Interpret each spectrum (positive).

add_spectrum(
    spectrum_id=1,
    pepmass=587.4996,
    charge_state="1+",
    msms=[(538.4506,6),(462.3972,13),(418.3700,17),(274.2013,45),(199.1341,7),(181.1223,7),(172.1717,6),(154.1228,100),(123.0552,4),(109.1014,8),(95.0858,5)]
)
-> Best ion formula, uncertain: C33H67N2O6+. Another ion of the same compound would help confirm this. (p = 0.80). Eluted at 12.0 min.
Assigned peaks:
- m/z 274.2013 C14H28NO4+
- m/z 181.1223 C11H17O2+
- m/z 154.1228 C9H16NO+
- m/z 123.0552 C6H7N2O+
- m/z 109.1014 C8H13+
- m/z 95.0858 C7H11+

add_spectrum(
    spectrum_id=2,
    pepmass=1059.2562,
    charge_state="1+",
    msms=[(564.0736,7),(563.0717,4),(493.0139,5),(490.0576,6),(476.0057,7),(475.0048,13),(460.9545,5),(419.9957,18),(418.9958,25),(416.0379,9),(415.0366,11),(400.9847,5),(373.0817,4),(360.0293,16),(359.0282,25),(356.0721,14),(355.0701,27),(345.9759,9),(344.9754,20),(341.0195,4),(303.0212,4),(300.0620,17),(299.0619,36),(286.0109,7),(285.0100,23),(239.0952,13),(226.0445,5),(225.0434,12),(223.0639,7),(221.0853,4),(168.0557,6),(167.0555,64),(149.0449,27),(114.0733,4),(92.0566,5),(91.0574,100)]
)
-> Reads as siloxane background ion. (p = 0.95). Eluted at 11.6 min.

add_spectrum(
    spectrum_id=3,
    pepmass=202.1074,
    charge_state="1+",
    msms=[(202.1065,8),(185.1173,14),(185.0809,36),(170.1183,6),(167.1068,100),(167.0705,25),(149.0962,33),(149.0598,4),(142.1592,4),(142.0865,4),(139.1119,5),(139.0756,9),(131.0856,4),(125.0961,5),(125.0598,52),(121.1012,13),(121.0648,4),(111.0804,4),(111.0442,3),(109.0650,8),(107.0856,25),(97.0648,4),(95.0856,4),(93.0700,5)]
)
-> Likely formula C9H12O4 ([M+NH4]+, ion C9H16NO4+). Eluted at 14.7 min.

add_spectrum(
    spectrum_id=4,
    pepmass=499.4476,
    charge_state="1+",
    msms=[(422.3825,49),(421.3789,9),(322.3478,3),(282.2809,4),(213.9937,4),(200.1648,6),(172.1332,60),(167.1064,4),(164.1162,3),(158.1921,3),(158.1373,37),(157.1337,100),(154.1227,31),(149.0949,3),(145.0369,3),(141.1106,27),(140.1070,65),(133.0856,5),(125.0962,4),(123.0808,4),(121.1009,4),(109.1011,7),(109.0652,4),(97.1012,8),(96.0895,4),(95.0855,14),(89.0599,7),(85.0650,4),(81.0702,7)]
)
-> Tentatively the lipid CAR 22:1 (C29H55NO4, [M+NH4]+). This scan alone may not settle the call. (p = 0.67). Eluted at 11.2 min.
Assigned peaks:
- m/z 421.3789 C26H49N2O2+ (loss of C3H10O2)
- m/z 200.1648 C11H22NO2+
- m/z 172.1332 C9H18NO2+
- m/z 157.1337 C8H17N2O+
- m/z 154.1227 C9H16NO+
- m/z 140.1070 C8H14NO+
- m/z 109.1011 C8H13+
- m/z 97.1012 C7H13+
- m/z 95.0855 C7H11+
- m/z 85.0650 C5H9O+
- m/z 81.0702 C6H9+

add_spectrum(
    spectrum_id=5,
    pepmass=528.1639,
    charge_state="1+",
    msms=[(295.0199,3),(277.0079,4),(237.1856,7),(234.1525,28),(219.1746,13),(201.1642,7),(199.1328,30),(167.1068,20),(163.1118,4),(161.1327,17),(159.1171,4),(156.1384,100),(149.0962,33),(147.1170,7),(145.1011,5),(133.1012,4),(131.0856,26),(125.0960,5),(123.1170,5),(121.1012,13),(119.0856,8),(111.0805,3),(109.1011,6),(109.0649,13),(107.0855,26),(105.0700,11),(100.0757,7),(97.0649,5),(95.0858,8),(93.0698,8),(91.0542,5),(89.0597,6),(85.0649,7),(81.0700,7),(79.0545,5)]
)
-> By mass alone: 167.1068 C10H15O2+, 161.1327 C12H17+, 156.1384 C9H18NO+, 149.0962 C10H13O+, 147.1170 C11H15+, 131.0856 C10H11+, 123.1170 C9H15+, 119.0856 C9H11+, 109.1011 C8H13+, 109.0649 C7H9O+, 107.0855 C8H11+, 105.0700 C8H9+, 100.0757 C5H10NO+, 95.0858 C7H11+, 93.0698 C7H9+, 91.0542 C7H7+, 89.0597 C4H9O2+, 85.0649 C5H9O+, 81.0700 C6H9+, 79.0545 C6H7+. Formula candidates: C34H26NO3S+ (100% of fragment height). Eluted at 11.0 min.

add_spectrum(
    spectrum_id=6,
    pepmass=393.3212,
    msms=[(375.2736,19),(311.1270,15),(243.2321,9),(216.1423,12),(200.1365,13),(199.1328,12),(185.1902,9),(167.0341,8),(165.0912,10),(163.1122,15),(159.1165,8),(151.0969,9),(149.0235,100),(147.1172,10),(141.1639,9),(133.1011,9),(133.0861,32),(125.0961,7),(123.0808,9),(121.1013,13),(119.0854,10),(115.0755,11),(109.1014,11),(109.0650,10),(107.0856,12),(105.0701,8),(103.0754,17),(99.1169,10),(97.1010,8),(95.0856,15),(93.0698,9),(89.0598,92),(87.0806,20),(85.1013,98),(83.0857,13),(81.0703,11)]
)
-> Likely formula C21H44O6 ([M+H]+, ion C21H45O6+). (p = 0.95). Eluted at 10.7 min.
Assigned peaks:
- m/z 243.2321 C15H31O2+ (loss of C6H14O4)
- m/z 199.1328 C11H19O3+ (loss of C10H26O3)
- m/z 185.1902 C12H25O+
- m/z 165.0912 C10H13O2+
- m/z 163.1122 C11H15O+
- m/z 159.1165 C12H15+
- m/z 151.0969 C6H15O4+
- m/z 147.1172 C11H15+
- m/z 141.1639 C10H21+
- m/z 133.1011 C10H13+
- m/z 125.0961 C8H13O+
- m/z 119.0854 C9H11+
- m/z 115.0755 C6H11O2+
- m/z 109.1014 C8H13+
- m/z 109.0650 C7H9O+
- m/z 107.0856 C8H11+
- m/z 105.0701 C8H9+
- m/z 103.0754 C5H11O2+
- m/z 99.1169 C7H15+
- m/z 97.1010 C7H13+
- m/z 95.0856 C7H11+
- m/z 93.0698 C7H9+
- m/z 87.0806 C5H11O+
- m/z 85.1013 C6H13+
- m/z 83.0857 C6H11+
- m/z 81.0703 C6H9+

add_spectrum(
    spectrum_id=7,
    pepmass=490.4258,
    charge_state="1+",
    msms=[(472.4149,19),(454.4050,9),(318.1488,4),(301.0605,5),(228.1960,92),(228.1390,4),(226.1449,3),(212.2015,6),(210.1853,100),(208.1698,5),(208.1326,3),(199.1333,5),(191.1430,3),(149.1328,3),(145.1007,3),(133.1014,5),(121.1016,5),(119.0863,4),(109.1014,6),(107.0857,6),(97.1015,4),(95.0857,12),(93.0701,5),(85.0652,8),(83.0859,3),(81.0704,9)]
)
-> Tentatively the lipid Cer 31:4;O2 (C31H55NO3, [M+H]+). (p = 0.68). Eluted at 11.8 min.
Assigned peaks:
- m/z 472.4149 C31H54NO2+ (loss of H2O)
- m/z 454.4050 C31H52NO+ (loss of 2 H2O)
- m/z 228.1960 C13H26NO2+
- m/z 212.2015 C13H26NO+
- m/z 210.1853 C13H24NO+
- m/z 208.1698 C13H22NO+
- m/z 199.1333 C11H19O3+
- m/z 133.1014 C10H13+
- m/z 109.1014 C8H13+
- m/z 107.0857 C8H11+
- m/z 95.0857 C7H11+
- m/z 93.0701 C7H9+
- m/z 85.0652 C5H9O+
- m/z 81.0704 C6H9+

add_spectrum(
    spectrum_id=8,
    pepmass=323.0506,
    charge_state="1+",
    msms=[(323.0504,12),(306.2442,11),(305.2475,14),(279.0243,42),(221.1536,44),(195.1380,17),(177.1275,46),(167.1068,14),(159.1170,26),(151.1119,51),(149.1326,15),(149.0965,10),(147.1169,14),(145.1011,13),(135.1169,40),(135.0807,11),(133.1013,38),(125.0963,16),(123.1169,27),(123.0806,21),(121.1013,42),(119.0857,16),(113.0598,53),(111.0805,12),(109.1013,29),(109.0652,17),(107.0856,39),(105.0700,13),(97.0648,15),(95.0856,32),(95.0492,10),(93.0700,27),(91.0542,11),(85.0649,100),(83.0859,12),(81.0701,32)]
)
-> By mass alone: 119.0857 C9H11+, 113.0598 C6H9O2+, 111.0805 C7H11O+, 109.1013 C8H13+, 109.0652 C7H9O+, 107.0856 C8H11+, 105.0700 C8H9+, 97.0648 C6H9O+, 95.0856 C7H11+, 95.0492 C6H7O+, 93.0700 C7H9+, 91.0542 C7H7+, 85.0649 C5H9O+, 83.0859 C6H11+, 81.0701 C6H9+. Formula candidates: C16H16ClO3S+ (85% of fragment height). Eluted at 10.4 min.

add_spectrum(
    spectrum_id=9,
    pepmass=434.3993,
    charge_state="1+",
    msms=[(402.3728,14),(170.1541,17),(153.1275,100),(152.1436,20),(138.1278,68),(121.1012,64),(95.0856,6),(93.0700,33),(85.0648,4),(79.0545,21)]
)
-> Likely formula C28H51NO2 ([M+H]+, ion C28H52NO2+). (p = 0.78). Eluted at 12.5 min.
Assigned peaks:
- m/z 402.3728 C27H48NO+ (loss of CH4O)
- m/z 170.1541 C10H20NO+
- m/z 153.1275 C10H17O+
- m/z 152.1436 C10H18N+
- m/z 138.1278 C9H16N+
- m/z 95.0856 C7H11+
- m/z 93.0700 C7H9+
- m/z 79.0545 C6H7+

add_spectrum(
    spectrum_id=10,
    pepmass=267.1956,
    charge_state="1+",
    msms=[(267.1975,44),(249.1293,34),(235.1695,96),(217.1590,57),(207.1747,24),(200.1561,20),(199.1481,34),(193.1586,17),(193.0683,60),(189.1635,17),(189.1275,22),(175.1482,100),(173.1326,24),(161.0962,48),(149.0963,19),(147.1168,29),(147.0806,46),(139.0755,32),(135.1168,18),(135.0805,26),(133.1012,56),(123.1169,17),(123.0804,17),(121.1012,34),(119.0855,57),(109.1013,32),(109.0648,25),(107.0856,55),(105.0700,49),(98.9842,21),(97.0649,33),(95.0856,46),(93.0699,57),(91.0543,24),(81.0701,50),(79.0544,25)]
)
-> Likely formula C16H26O3 ([M+H]+, ion C16H27O3+). (p = 0.78). Eluted at 10.6 min.
Assigned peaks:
- m/z 267.1975 precursor
- m/z 235.1695 C15H23O2+ (loss of CH4O)
- m/z 217.1590 C15H21O+ (loss of CH6O2)
- m/z 207.1747 C14H23O+ (loss of C2H4O2)
- m/z 200.1561 C15H20+•
- m/z 199.1481 C15H19+ (loss of CH8O3)
- m/z 193.1586 C13H21O+ (loss of C3H6O2)
- m/z 189.1635 C14H21+ (loss of C2H6O3)
- m/z 189.1275 C13H17O+ (loss of C3H10O2)
- m/z 175.1482 C13H19+ (loss of C3H8O3)
- m/z 173.1326 C13H17+ (loss of C3H10O3)
- m/z 149.0963 C10H13O+ (loss of C6H14O2)
- m/z 147.1168 C11H15+ (loss of C5H12O3)
- m/z 139.0755 C8H11O2+ (loss of C8H16O)
- m/z 135.1168 C10H15+ (loss of C6H12O3)
- m/z 135.0805 C9H11O+ (loss of C7H16O2)
- m/z 133.1012 C10H13+ (loss of C6H14O3)
- m/z 123.1169 C9H15+ (loss of C7H12O3)
- m/z 119.0855 C9H11+ (loss of C7H16O3)
- m/z 109.1013 C8H13+ (loss of C8H14O3)
- m/z 109.0648 C7H9O+ (loss of C9H18O2)
- m/z 107.0856 C8H11+ (loss of C8H16O3)
- m/z 105.0700 C8H9+ (loss of C8H18O3)
- m/z 97.0649 C6H9O+ (loss of C10H18O2)
- m/z 95.0856 C7H11+ (loss of C9H16O3)
- m/z 93.0699 C7H9+ (loss of C9H18O3)
- m/z 91.0543 C7H7+ (loss of C9H20O3)
- m/z 81.0701 C6H9+ (loss of C10H18O3)
- m/z 79.0544 C6H7+ (loss of C10H20O3)

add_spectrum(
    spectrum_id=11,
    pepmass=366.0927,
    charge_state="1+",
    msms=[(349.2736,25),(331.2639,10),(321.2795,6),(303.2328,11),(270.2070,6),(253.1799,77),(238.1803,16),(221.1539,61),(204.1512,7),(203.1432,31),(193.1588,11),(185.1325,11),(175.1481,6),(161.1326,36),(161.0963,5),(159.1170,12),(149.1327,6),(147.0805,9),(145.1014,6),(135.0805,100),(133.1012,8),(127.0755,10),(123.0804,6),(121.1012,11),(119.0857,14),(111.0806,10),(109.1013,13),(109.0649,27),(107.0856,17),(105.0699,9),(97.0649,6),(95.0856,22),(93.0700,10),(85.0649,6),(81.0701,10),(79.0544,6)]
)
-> Best ion formula, uncertain: C18H21ClNO3S+. (p = 0.74). Eluted at 10.3 min.
Assigned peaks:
- m/z 203.1432 C14H19O+ (loss of C4H2ClNO2S)
- m/z 185.1325 C14H17+ (loss of C4H4ClNO3S)
- m/z 175.1481 C13H19+ (loss of C5H2ClNO3S)
- m/z 161.1326 C12H17+
- m/z 161.0963 C11H13O+
- m/z 159.1170 C12H15+
- m/z 149.1327 C11H17+
- m/z 147.0805 C10H11O+
- m/z 145.1014 C11H13+
- m/z 135.0805 C9H11O+
- m/z 133.1012 C10H13+
- m/z 127.0755 C7H11O2+
- m/z 119.0857 C9H11+
- m/z 111.0806 C7H11O+
- m/z 109.1013 C8H13+
- m/z 109.0649 C7H9O+
- m/z 107.0856 C8H11+
- m/z 105.0699 C8H9+
- m/z 97.0649 C6H9O+
- m/z 95.0856 C7H11+
- m/z 93.0700 C7H9+
- m/z 85.0649 C5H9O+
- m/z 81.0701 C6H9+
- m/z 79.0544 C6H7+

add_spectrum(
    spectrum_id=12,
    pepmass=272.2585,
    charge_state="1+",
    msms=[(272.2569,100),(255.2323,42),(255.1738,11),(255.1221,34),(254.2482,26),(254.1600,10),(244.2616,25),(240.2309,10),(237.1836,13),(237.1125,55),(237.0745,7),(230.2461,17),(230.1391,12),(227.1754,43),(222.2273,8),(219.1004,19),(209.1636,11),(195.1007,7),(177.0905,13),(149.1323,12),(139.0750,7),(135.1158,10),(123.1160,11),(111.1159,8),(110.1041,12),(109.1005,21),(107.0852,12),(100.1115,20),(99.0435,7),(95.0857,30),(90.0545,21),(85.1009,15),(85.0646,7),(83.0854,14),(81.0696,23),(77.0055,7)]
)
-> Ion formula C16H34NO2+; adduct and structure open. Eluted at 10.6 min.

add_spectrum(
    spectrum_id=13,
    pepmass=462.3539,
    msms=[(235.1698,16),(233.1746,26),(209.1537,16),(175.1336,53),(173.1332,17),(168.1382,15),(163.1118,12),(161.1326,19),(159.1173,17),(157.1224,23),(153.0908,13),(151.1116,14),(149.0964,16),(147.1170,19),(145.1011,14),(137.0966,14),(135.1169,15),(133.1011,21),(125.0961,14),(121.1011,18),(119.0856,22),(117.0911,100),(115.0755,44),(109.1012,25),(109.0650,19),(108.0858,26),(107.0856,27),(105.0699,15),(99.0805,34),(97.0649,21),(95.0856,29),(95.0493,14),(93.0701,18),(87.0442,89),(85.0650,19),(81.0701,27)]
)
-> By mass alone: 168.1382 C10H18NO+, 163.1118 C11H15O+, 161.1326 C12H17+, 159.1173 C12H15+, 157.1224 C9H17O2+, 151.1116 C10H15O+, 149.0964 C10H13O+, 147.1170 C11H15+, 145.1011 C11H13+, 137.0966 C9H13O+, 135.1169 C10H15+, 133.1011 C10H13+, 125.0961 C8H13O+, 119.0856 C9H11+, 117.0911 C6H13O2+, 115.0755 C6H11O2+, 109.1012 C8H13+, 109.0650 C7H9O+, 107.0856 C8H11+, 105.0699 C8H9+, 99.0805 C6H11O+, 97.0649 C6H9O+, 95.0856 C7H11+, 95.0493 C6H7O+, 93.0701 C7H9+, 87.0442 C4H7O2+, 85.0650 C5H9O+, 81.0701 C6H9+. Eluted at 10.6 min.

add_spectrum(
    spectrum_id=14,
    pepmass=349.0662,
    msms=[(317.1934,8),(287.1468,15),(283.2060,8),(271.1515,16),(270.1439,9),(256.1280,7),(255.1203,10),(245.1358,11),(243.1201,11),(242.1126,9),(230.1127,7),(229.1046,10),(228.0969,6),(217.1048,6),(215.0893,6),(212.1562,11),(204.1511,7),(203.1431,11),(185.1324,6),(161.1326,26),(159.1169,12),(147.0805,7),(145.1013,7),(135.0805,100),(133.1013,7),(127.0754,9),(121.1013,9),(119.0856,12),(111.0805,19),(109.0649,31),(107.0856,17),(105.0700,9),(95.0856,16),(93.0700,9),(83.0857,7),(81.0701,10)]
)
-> By mass alone: 145.1013 C11H13+, 135.0805 C9H11O+, 133.1013 C10H13+, 127.0754 C7H11O2+, 119.0856 C9H11+, 111.0805 C7H11O+, 109.0649 C7H9O+, 107.0856 C8H11+, 105.0700 C8H9+, 95.0856 C7H11+, 93.0700 C7H9+, 83.0857 C6H11+, 81.0701 C6H9+. Formula candidates: C15H18BrN4O+ (62% of fragment height); C18H18ClO3S+ (66% of fragment height). Eluted at 10.2 min.

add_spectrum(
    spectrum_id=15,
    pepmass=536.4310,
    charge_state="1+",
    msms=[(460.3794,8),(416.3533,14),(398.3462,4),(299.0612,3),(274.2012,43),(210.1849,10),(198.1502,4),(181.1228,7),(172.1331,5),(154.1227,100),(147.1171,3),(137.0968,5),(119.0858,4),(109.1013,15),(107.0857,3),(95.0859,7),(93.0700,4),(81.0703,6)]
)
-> Likely formula C32H57NO5 ([M+H]+, ion C32H58NO5+). (p = 0.86). Eluted at 11.6 min.
Assigned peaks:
- m/z 460.3794 C29H50NO3+ (loss of C3H8O2)
- m/z 416.3533 C27H46NO2+ (loss of C5H12O3)
- m/z 274.2012 C14H28NO4+
- m/z 210.1849 C13H24NO+
- m/z 181.1228 C11H17O2+
- m/z 172.1331 C9H18NO2+
- m/z 154.1227 C9H16NO+
- m/z 137.0968 C9H13O+
- m/z 109.1013 C8H13+
- m/z 95.0859 C7H11+
- m/z 81.0703 C6H9+

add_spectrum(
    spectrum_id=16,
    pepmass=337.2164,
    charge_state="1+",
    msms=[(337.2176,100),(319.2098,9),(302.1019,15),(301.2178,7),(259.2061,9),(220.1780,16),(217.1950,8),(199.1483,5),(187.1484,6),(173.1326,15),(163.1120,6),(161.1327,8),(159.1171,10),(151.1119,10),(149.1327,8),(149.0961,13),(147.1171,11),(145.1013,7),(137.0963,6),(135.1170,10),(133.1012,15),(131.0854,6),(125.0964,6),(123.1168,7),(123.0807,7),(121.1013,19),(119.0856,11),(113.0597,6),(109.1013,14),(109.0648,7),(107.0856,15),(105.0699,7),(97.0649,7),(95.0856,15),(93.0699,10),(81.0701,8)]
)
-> Best ion formula, uncertain: C23H29O2+. (p = 0.72). Eluted at 10.2 min.
Assigned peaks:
- m/z 337.2176 precursor
- m/z 217.1950 C16H25+ (loss of C7H4O2)
- m/z 199.1483 C15H19+ (loss of C8H10O2)
- m/z 187.1484 C14H19+ (loss of C9H10O2)
- m/z 173.1326 C13H17+ (loss of C10H12O2)
- m/z 163.1120 C11H15O+ (loss of C12H14O)
- m/z 161.1327 C12H17+ (loss of C11H12O2)
- m/z 159.1171 C12H15+ (loss of C11H14O2)
- m/z 151.1119 C10H15O+ (loss of C13H14O)
- m/z 149.1327 C11H17+ (loss of C12H12O2)
- m/z 149.0961 C10H13O+ (loss of C13H16O)
- m/z 147.1171 C11H15+ (loss of C12H14O2)
- m/z 145.1013 C11H13+ (loss of C12H16O2)
- m/z 137.0963 C9H13O+
- m/z 135.1170 C10H15+
- m/z 133.1012 C10H13+
- m/z 131.0854 C10H11+
- m/z 125.0964 C8H13O+
- m/z 123.1168 C9H15+
- m/z 119.0856 C9H11+
- m/z 113.0597 C6H9O2+
- m/z 109.1013 C8H13+
- m/z 109.0648 C7H9O+
- m/z 107.0856 C8H11+
- m/z 105.0699 C8H9+
- m/z 97.0649 C6H9O+
- m/z 95.0856 C7H11+
- m/z 93.0699 C7H9+
- m/z 81.0701 C6H9+

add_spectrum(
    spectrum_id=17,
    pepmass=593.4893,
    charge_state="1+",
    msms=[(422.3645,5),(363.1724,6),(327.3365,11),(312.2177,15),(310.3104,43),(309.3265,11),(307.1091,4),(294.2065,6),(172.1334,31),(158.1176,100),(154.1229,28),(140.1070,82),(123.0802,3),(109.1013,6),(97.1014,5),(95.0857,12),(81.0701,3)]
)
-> Formula candidates: C35H65N2O5+ (91% of fragment height). Assuming C35H65N2O5+: fragment formulas: 327.3365 C20H43N2O+, 312.2177 C17H30NO4+, 310.3104 C20H40NO+, 309.3265 C20H41N2+, 294.2065 C17H28NO3+, 172.1334 C9H18NO2+, 158.1176 C8H16NO2+, 154.1229 C9H16NO+, 140.1070 C8H14NO+, 109.1013 C8H13+, 97.1014 C7H13+, 95.0857 C7H11+. Eluted at 11.2 min.

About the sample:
Source given for the study: environmental samples
Acquired on: Q Exactive
Study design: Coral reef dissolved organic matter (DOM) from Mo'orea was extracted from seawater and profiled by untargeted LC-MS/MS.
Method: Q Exactive LC-MS/MS, PPL extract
Setting: coral reef, Mo'orea
Material: seawater DOM (PPL extract)
Title: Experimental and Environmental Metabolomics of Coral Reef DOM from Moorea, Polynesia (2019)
